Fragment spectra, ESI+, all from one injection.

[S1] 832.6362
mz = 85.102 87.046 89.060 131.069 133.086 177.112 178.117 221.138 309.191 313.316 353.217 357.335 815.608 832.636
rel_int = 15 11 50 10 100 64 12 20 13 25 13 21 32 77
Ion formula probably C42H90NO14+. Confidence 0.51. RT 8.4 min.
Candidates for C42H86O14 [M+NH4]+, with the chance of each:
  CCCCCCCCCCCCCCCCOCCOCCOCCOCCOCCOCCOCCOCCOCCOCCOCCOCCOCCO, p=29%
  not listed, p=71%
Peaks:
  85.102 C6H13+
  89.060 C4H9O2+
  131.069 C6H11O3+
  133.086 C6H13O3+
  177.112 C8H17O4+
  221.138 C10H21O5+
  309.191 C14H29O7+
  353.217 C16H33O8+
  815.608 C42H87O14+ loss of NH3
  832.636 C42H90NO14+ (precursor)

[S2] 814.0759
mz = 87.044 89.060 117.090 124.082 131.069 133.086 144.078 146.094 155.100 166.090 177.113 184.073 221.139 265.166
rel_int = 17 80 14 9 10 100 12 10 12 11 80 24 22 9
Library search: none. Formula: undetermined. Small ions: 89.060 C4H9O2+, 87.044 C4H7O2+. Often a marker: 89.060 (polyethylene glycol unit); isomers are possible. RT 8.7 min.

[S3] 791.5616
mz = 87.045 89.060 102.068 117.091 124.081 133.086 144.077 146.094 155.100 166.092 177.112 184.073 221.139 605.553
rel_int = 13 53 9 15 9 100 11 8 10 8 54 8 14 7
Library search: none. Formula: undetermined. Small ions: 144.077 C5H10N3O2+, 133.086 C6H13O3+, 117.091 C6H13O2+, 89.060 C4H9O2+. Often a marker: 133.086 (polyethylene glycol unit), 89.060 (polyethylene glycol unit); isomers are possible. RT 8.7 min.

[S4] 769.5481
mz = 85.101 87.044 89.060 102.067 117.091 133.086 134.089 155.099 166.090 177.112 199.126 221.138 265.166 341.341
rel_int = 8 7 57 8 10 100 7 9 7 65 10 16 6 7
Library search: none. Formula: undetermined. Small ions: 117.091 C6H13O2+, 89.060 C4H9O2+, 87.044 C4H7O2+, 85.101 C6H13+. Often a marker: 89.060 (polyethylene glycol unit); isomers are possible. RT 8.7 min.

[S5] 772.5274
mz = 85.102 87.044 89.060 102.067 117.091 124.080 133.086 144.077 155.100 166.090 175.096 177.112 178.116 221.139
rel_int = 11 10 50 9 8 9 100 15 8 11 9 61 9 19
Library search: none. Formula: undetermined. Small ions: 144.077 C5H10N3O2+, 117.091 C6H13O2+, 89.060 C4H9O2+, 87.044 C4H7O2+, 85.102 C6H13+. Often a marker: 89.060 (polyethylene glycol unit); isomers are possible. RT 8.7 min.

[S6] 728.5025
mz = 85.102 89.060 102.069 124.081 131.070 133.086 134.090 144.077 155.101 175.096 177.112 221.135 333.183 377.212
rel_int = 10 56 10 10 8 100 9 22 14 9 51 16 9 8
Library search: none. Formula: undetermined. Small ions: 133.086 C6H13O3+, 89.060 C4H9O2+. Often a marker: 133.086 (polyethylene glycol unit), 89.060 (polyethylene glycol unit); isomers are possible. RT 8.8 min.

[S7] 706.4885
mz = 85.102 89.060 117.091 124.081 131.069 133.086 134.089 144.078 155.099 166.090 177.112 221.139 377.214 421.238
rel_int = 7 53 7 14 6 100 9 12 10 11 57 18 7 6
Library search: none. Formula: undetermined. Small ions: 133.086 C6H13O3+, 89.060 C4H9O2+. Often a marker: 133.086 (polyethylene glycol unit), 89.060 (polyethylene glycol unit); isomers are possible. RT 8.8 min.

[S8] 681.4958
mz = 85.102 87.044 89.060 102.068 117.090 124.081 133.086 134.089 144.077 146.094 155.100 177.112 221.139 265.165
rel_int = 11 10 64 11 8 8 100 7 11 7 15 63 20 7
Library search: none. Formula: undetermined. Small ions: 144.077 C5H10N3O2+, 133.086 C6H13O3+, 89.060 C4H9O2+, 87.044 C4H7O2+, 85.102 C6H13+. Often a marker: 133.086 (polyethylene glycol unit), 89.060 (polyethylene glycol unit); isomers are possible. RT 8.8 min.

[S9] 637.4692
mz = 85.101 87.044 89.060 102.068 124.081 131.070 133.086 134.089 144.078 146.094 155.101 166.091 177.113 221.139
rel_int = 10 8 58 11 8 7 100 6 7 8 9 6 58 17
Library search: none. Tentative formulas, best first: C37H65O8+ (76% of fragment height). The first would be C37H64O8 as [M+H]+. If C37H65O8+: fragments: 131.070 C6H11O3+, 87.044 C4H7O2+, 85.101 C6H13+. RT 8.8 min.

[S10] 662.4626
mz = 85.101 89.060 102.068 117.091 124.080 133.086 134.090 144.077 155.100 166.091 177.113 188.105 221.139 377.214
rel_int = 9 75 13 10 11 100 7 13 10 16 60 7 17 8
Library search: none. Formula: undetermined. Small ions: 133.086 C6H13O3+, 117.091 C6H13O2+, 89.060 C4H9O2+, 85.101 C6H13+. Often a marker: 133.086 (polyethylene glycol unit), 89.060 (polyethylene glycol unit); isomers are possible. RT 8.9 min.

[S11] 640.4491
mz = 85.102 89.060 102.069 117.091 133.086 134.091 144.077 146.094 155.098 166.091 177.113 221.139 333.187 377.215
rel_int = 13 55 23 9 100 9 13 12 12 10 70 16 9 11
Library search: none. Formula: undetermined. Small ions: 133.086 C6H13O3+, 117.091 C6H13O2+, 89.060 C4H9O2+. Often a marker: 133.086 (polyethylene glycol unit), 89.060 (polyethylene glycol unit); isomers are possible. RT 8.9 min.

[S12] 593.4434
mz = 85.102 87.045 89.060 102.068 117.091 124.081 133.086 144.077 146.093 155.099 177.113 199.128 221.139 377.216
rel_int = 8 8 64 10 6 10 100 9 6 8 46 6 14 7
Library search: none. Formula: undetermined. Small ions: 144.077 C5H10N3O2+, 133.086 C6H13O3+, 89.060 C4H9O2+, 85.102 C6H13+. Often a marker: 133.086 (polyethylene glycol unit), 89.060 (polyethylene glycol unit); isomers are possible. RT 8.9 min.

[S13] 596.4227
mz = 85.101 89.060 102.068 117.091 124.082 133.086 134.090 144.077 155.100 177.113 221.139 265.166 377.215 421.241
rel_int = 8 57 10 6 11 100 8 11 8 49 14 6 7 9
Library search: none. Formula: undetermined. Small ions: 133.086 C6H13O3+, 117.091 C6H13O2+, 89.060 C4H9O2+, 85.101 C6H13+. Often a marker: 133.086 (polyethylene glycol unit), 89.060 (polyethylene glycol unit); isomers are possible. RT 8.9 min.

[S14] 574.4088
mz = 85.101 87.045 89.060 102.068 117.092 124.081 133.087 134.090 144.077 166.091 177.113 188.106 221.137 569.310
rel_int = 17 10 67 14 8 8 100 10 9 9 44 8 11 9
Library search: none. Formula: undetermined. Small ions: 144.077 C5H10N3O2+, 89.060 C4H9O2+, 87.045 C4H7O2+, 85.101 C6H13+. Often a marker: 89.060 (polyethylene glycol unit); isomers are possible. RT 8.9 min.

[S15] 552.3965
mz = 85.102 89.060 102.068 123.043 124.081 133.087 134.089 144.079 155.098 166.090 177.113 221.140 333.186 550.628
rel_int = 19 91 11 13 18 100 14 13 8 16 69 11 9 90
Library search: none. Formula: undetermined. Small ions: 89.060 C4H9O2+. Often a marker: 89.060 (polyethylene glycol unit); isomers are possible. RT 9.0 min.

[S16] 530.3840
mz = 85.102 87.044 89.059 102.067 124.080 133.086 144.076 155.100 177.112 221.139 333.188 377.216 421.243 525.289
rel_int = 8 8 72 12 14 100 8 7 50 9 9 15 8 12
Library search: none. Formula: undetermined. Small ions: 144.076 C5H10N3O2+, 133.086 C6H13O3+, 89.059 C4H9O2+, 87.044 C4H7O2+, 85.102 C6H13+. Often a marker: 133.086 (polyethylene glycol unit), 89.059 (polyethylene glycol unit); isomers are possible. RT 9.0 min.

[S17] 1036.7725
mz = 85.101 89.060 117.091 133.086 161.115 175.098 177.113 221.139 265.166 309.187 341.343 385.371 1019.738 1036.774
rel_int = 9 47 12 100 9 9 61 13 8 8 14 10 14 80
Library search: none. Formula: undetermined. Small ions: 133.086 C6H13O3+, 117.091 C6H13O2+, 89.060 C4H9O2+, 85.101 C6H13+. Often a marker: 133.086 (polyethylene glycol unit), 89.060 (polyethylene glycol unit); isomers are possible. RT 9.0 min.

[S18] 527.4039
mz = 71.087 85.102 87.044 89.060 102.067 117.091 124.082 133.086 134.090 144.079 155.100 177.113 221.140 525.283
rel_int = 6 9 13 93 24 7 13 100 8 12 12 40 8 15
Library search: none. Formula: undetermined. Small ions: 133.086 C6H13O3+, 117.091 C6H13O2+, 89.060 C4H9O2+, 87.044 C4H7O2+, 85.102 C6H13+. Often a marker: 133.086 (polyethylene glycol unit), 89.060 (polyethylene glycol unit); isomers are possible. RT 9.0 min.

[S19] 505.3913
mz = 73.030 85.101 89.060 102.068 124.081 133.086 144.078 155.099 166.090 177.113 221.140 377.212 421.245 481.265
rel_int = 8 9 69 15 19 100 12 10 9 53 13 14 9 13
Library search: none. Formula: undetermined. Small ions: 133.086 C6H13O3+, 89.060 C4H9O2+, 85.101 C6H13+. Often a marker: 133.086 (polyethylene glycol unit), 89.060 (polyethylene glycol unit); isomers are possible. RT 9.0 min.

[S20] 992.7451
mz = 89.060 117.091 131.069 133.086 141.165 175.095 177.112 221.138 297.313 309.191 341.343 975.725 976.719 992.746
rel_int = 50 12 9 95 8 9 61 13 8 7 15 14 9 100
Ion C50H106NO17+, likely [M+NH4]+ of C50H102O17; structure open. Confidence 0.86. RT 9.0 min.
Candidates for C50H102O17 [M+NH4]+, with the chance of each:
  CCCCCCCCCCCCCCCCCCOCCOCCOCCOCCOCCOCCOCCOCCOCCOCCOCCOCCOCCOCCOCCOCCO, p=26%
  CC(C)CCCCCCCCCCCCCCCOCCOCCOCCOCCOCCOCCOCCOCCOCCOCCOCCOCCOCCOCCOCCOCCO, p=3%
  not listed, p=71%
Peaks:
  89.060 C4H9O2+
  117.091 C6H13O2+
  131.069 C6H11O3+
  133.086 C6H13O3+
  177.112 C8H17O4+
  221.138 C10H21O5+
  309.191 C14H29O7+
  976.719 C49H102NO17+ loss of CH4
  992.746 C50H106NO17+ (precursor)

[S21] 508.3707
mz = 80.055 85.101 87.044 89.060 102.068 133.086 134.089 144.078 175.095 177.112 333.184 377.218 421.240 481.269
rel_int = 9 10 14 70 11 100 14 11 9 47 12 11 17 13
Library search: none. Formula: undetermined. Small ions: 133.086 C6H13O3+, 89.060 C4H9O2+, 87.044 C4H7O2+, 85.101 C6H13+. Often a marker: 133.086 (polyethylene glycol unit), 89.060 (polyethylene glycol unit); isomers are possible. RT 9.0 min.

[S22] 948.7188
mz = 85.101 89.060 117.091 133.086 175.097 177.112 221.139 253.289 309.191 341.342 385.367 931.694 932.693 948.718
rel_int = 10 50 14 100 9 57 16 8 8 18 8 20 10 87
Ion formula probably C48H102NO16+. Confidence 0.67. RT 9.0 min.
Candidates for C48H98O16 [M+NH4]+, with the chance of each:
  CCCCCCCCCCCCCCCCCCOCCOCCOCCOCCOCCOCCOCCOCCOCCOCCOCCOCCOCCOCCOCCO, p=26%
  not listed, p=74%
Peaks:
  85.101 C6H13+
  89.060 C4H9O2+
  117.091 C6H13O2+
  133.086 C6H13O3+
  175.097 C8H15O4+
  177.112 C8H17O4+
  221.139 C10H21O5+
  253.289 C18H37+
  309.191 C14H29O7+
  341.342 C22H45O2+
  385.367 C24H49O3+
  931.694 C48H99O16+ loss of NH3
  948.718 C48H102NO16+ (precursor)

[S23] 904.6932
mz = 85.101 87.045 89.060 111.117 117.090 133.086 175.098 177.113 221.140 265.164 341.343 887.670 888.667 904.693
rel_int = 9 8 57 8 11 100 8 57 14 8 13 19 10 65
Tentatively CCCCCCCCCCCCCCCCCCOCCOCCOCCOCCOCCOCCOCCOCCOCCOCCOCCOCCOCCOCCO or a related isomer (C46H94O15, [M+NH4]+). Confidence 0.51. RT 9.0 min.
Candidates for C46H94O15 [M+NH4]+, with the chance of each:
  CCCCCCCCCCCCCCCCCCOCCOCCOCCOCCOCCOCCOCCOCCOCCOCCOCCOCCOCCOCCO, p=35%
  not listed, p=65%
Peaks:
  85.101 C6H13+
  87.045 C4H7O2+
  89.060 C4H9O2+
  111.117 C8H15+
  133.086 C6H13O3+
  175.098 C8H15O4+
  177.113 C8H17O4+
  265.164 C12H25O6+
  887.670 C46H95O15+ loss of NH3
  904.693 C46H98NO15+ (precursor)

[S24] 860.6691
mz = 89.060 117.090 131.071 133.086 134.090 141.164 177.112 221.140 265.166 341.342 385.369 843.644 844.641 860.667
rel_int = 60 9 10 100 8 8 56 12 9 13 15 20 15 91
Ion C44H94NO14+, likely [M+NH4]+ of C44H90O14; structure open. Confidence 0.73. RT 9.0 min.
Candidates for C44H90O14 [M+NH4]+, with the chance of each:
  CCCCCCCCCCCCCCCCCCOCCOCCOCCOCCOCCOCCOCCOCCOCCOCCOCCOCCOCCO, p=33%
  not listed, p=67%
Peaks:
  89.060 C4H9O2+
  131.071 C6H11O3+
  133.086 C6H13O3+
  141.164 C10H21+
  177.112 C8H17O4+
  341.342 C22H45O2+
  385.369 C24H49O3+
  843.644 C44H91O14+ loss of NH3
  860.667 C44H94NO14+ (precursor)

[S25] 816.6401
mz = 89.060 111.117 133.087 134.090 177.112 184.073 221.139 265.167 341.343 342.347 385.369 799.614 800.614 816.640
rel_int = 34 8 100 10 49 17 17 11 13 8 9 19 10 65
Tentatively CCCCCCCCCCCCCCCCCCOCCOCCOCCOCCOCCOCCOCCOCCOCCOCCOCCOCCO or a related isomer (C42H86O13, [M+NH4]+). Confidence 0.51. RT 9.1 min.
Candidates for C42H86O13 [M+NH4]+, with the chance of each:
  CCCCCCCCCCCCCCCCCCOCCOCCOCCOCCOCCOCCOCCOCCOCCOCCOCCOCCO, p=40%
  CC(CCC(COCCOCCOCCOCCOCCOCCOCCOCCOCCOCCOCCOCCO)C(C)CC(C)(C)C)CC(C)(C)C, p=3%
  not listed, p=57%
Peaks:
  89.060 C4H9O2+
  111.117 C8H15+
  133.087 C6H13O3+
  177.112 C8H17O4+
  184.073 C9H12O4+•
  221.139 C10H21O5+
  265.167 C15H23NO3+•
  341.343 C22H45O2+
  385.369 C24H49O3+
  799.614 C42H87O13+ loss of NH3
  816.640 C42H90NO13+ (precursor)

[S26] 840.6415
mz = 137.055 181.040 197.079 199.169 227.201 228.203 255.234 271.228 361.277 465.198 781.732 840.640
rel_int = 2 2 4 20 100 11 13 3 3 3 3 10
Tentatively CCCCCCCCCCCC(=O)OCCOCCOCCOCCOCCOCCOCCOCCOCCOCCOC(=O)CCCCCCCCCCC or a related isomer (C44H86O13, [M+NH4]+). Confidence 0.51. RT 9.6 min.
Candidates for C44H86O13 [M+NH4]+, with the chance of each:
  CCCCCCCCCCCC(=O)OCCOCCOCCOCCOCCOCCOCCOCCOCCOCCOC(=O)CCCCCCCCCCC, p=39%
  CCCCCCCCCCCCCC(=O)OCCOCCOCCOCCOCCOCCOCCOCCOCCOCCOC(=O)CCCCCCCCC (in silico), p=7%
  not listed, p=54%
Peaks:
  199.169 C12H23O2+
  227.201 C14H27O2+
  840.640 C44H90NO13+ (precursor)

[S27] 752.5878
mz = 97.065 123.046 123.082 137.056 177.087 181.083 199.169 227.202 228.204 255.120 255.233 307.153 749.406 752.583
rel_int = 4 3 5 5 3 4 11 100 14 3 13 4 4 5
Tentatively CCCCCCCCCCCC(=O)OCCOCCOCCOCCOCCOCCOCCOCCOC(=O)CCCCCCCCCCC or a related isomer (C40H78O11, [M+NH4]+). Confidence 0.65. RT 9.7 min.
Candidates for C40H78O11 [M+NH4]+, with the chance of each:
  CCCCCCCCCCCC(=O)OCCOCCOCCOCCOCCOCCOCCOCCOC(=O)CCCCCCCCCCC, p=65%
  not listed, p=35%
Peaks:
  199.169 C12H23O2+
  227.202 C14H27O2+
  255.233 C16H31O2+
  752.583 C40H82NO11+ (precursor)

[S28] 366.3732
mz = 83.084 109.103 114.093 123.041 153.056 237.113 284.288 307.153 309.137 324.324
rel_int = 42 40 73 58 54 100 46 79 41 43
Ion formula C24H48NO+; adduct and structure open. This scan alone may not settle the call. Much of the strong signal is not assigned to this ion. RT 9.7 min.

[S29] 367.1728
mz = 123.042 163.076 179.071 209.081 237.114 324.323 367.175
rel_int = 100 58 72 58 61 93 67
Ion formula probably C17H28NaO7+. This spectrum alone may not be enough to confirm it. Confidence 0.60. RT 9.8 min.
Peaks:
  123.042 C5H8NaO2+
  163.076 C10H11O2+
  179.071 C10H11O3+
  209.081 C11H13O4+
  367.175 C17H28NaO7+ (precursor)

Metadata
Organism or sample type: Homo sapiens
Mass spectrometer: maXis
Study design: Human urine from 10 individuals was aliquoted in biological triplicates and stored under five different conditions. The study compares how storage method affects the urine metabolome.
Material: urine
Treatment: storage in fridge for 24 hours
Data set: Urine Storage Study 5.16.22
